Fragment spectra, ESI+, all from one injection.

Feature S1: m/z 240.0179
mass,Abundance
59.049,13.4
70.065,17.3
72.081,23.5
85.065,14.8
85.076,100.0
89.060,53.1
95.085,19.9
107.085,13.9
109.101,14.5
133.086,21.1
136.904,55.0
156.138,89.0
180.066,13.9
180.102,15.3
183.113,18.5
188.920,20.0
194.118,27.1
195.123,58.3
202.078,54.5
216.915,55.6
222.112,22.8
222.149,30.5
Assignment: Fragments with one fitting formula: 89.060 C4H9O2+, 85.065 C5H9O+, 72.081 C4H10N+, 70.065 C4H8N+, 59.049 C3H7O+. Observed at 2.9 min.

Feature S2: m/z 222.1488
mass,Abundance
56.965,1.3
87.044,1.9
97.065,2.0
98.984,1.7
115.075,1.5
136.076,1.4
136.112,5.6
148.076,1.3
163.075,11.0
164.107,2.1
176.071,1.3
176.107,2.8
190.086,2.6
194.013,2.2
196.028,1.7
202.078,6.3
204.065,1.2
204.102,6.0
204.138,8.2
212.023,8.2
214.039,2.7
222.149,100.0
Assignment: Neutral losses: H2O to 204.138, C2H6O to 176.107, C3H9N to 163.075. Tentative composition C13H20NO2+. Observed at 2.9 min.

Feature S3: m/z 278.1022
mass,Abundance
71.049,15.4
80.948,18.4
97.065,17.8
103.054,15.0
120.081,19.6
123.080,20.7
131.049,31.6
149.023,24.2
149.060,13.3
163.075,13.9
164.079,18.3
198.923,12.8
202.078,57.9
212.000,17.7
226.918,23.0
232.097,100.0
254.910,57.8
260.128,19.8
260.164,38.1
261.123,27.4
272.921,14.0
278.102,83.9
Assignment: Neutral losses: CH2O2 to 232.097, C5H7NO3 to 149.060. Tentative composition C14H16NO5+. Observed at 2.9 min.

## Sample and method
Source given for the study: environmental samples
Extract: PPL solid-phase extraction
Method: laboratory 19
Material: algae extract
Title: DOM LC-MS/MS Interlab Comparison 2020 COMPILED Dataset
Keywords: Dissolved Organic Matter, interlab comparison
